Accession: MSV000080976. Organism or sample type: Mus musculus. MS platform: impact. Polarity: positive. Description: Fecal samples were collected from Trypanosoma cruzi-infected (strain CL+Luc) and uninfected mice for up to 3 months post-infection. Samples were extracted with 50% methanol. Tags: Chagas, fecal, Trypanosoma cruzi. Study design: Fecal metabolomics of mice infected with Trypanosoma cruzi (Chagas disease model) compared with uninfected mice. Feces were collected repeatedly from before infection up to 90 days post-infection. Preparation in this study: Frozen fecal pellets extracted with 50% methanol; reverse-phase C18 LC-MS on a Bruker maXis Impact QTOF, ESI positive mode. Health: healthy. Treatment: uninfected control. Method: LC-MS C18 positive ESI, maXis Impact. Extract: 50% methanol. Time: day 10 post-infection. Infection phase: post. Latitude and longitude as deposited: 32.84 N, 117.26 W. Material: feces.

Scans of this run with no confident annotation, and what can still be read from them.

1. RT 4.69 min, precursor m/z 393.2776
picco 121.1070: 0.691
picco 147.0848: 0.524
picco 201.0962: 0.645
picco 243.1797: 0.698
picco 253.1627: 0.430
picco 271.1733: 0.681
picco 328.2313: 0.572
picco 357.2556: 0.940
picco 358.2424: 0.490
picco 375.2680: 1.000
Best ion formula, uncertain: C22H37N2O4+. Much of the strong signal is not assigned to this ion.

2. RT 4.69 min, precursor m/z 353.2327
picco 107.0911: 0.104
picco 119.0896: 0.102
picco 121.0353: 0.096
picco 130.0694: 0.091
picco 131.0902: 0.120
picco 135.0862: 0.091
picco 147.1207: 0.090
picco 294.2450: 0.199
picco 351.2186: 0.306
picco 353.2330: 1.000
Composition C20H33O5+; not identified further. This scan alone may not settle the call.

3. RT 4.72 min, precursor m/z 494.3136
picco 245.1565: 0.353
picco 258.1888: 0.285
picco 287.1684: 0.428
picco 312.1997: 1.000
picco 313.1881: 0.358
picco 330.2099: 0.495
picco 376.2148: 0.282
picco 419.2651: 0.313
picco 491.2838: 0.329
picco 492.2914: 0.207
Best ion formula, uncertain: C27H44NO7+. The call may need more than this one scan.
